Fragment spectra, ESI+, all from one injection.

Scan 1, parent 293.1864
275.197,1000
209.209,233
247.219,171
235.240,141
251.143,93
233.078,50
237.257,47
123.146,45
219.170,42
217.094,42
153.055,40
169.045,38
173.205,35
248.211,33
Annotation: Tentative composition C16H25N2O3+. Much of the strong signal is not assigned to this ion. Retention 501 s.

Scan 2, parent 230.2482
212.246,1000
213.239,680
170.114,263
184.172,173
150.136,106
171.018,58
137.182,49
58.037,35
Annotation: The ion is C14H32NO+. Much of the strong signal is not assigned to this ion. Retention 969 s.

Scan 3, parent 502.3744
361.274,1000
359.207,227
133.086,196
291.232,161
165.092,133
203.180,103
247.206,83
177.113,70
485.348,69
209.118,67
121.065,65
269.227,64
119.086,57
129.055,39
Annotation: Fragments with one fitting formula: 165.092 C10H13O2+, 133.086 C6H13O3+, 121.065 C8H9O+, 119.086 C9H11+. Retention 949 s.

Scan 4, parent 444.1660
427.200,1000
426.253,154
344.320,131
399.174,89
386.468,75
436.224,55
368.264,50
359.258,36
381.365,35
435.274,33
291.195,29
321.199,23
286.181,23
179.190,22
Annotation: The ion is C23H26NO8+. This scan alone may not settle the call. Much of the strong signal is not assigned to this ion. Retention 592 s.

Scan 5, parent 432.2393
105.070,1000 "C8H9+"
121.065,353 "C8H9O+"
267.123,113 "C14H19O5+"
387.181,106 "C22H27O6+"
147.065,104 "C6H11O4+"
129.055,75 "C6H9O3+"
119.049,27
Annotation: Tentative composition C24H34NO6+. Retention 427 s.

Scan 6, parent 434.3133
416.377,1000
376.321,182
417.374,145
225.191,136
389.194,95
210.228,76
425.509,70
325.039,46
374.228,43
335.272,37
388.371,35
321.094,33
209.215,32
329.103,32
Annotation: The ion is C23H40N5O3+. This ion alone may not settle the call. Much of the strong signal is not assigned to this ion. Retention 553 s.

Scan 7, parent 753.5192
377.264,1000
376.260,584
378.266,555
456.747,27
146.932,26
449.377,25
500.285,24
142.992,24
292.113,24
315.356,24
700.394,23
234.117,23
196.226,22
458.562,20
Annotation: The ion at 377.264 would be the monomer if this is a proton-bound dimer. Tentative formulas, best first: C41H74N2O8P+ (score 0.16, explains 70%). Retention 457 s.

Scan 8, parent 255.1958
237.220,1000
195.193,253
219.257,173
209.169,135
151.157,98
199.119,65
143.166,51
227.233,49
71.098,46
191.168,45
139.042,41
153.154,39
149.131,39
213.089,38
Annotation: The ion is C15H27O3+. This scan alone may not settle the call. Much of the strong signal is not assigned to this ion. Retention 698 s.

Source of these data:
Sample origin: Homo sapiens
Acquired on: LTQ Orbitrap Velos
Study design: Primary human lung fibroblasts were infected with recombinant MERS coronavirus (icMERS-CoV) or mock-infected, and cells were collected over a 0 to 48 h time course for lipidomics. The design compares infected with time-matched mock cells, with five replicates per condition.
Sample: method: lipidomics LC-MS/MS, positive mode, HSS T3, LTQ Orbitrap Velos; material: primary lung fibroblasts; treatment: mock infection (no virus); time: 24 h
Title: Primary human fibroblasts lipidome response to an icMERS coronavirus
